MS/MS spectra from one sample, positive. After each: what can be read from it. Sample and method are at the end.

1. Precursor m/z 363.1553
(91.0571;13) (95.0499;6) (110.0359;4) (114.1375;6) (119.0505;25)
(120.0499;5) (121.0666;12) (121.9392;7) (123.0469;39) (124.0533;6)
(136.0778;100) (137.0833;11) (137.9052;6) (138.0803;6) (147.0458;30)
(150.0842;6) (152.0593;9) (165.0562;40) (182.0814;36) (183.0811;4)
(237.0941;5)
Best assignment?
Best ion formula, uncertain: C18H23N2O6+. Another ion of the same compound would help confirm this. Some main peaks are unassigned, so the spectrum may be mixed. Retention 0.5 min.

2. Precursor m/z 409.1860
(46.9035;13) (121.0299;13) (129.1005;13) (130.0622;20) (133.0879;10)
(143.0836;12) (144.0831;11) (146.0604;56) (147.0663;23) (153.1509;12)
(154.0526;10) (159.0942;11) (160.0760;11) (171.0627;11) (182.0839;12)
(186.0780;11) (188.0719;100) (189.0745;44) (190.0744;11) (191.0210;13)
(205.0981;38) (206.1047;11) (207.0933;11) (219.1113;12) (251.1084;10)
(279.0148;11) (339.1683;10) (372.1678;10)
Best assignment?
Best ion formula, uncertain: C22H25N4O4+. Retention 1.3 min.
Fragment ions: 339.1683: C20H23N2O3+ (C2H2N2O lost); 251.1084: C17H15O2+; 219.1113: C12H15N2O2+; 207.0933: C14H11N2+; 205.0981: C11H13N2O2+; 188.0719: C11H10NO2+; 160.0760: C10H10NO+; 146.0604: C9H8NO+

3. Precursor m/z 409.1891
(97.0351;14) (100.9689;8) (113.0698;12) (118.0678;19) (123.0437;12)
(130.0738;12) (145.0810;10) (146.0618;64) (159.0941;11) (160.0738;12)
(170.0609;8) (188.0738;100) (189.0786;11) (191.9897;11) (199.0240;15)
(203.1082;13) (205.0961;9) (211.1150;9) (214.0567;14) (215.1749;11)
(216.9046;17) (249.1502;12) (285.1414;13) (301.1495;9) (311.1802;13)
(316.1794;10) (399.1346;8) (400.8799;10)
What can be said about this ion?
Best ion formula, uncertain: C22H25N4O4+. Some main peaks are unassigned, so the spectrum may be mixed. Retention 2.5 min.

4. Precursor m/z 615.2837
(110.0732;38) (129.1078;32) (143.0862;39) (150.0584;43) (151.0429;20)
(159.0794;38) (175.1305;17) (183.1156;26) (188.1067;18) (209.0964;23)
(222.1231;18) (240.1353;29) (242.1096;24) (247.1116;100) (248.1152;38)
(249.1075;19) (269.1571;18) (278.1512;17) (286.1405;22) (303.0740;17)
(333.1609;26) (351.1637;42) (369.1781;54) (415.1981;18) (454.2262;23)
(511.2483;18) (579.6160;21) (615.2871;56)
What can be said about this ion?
By mass alone: 143.0862 C11H11+. Formula: undetermined. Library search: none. Retention 2.9 min.

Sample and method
Species named by the depositors: Homo sapiens
Mass spectrometer: maXis
Preparation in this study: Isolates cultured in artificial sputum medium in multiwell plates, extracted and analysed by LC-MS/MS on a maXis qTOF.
Material: culture
Medium: artificial sputum medium
Title: CF Strains ASM Media
Keywords: Cystic Fibrosis, isolates, pathogen
Accession: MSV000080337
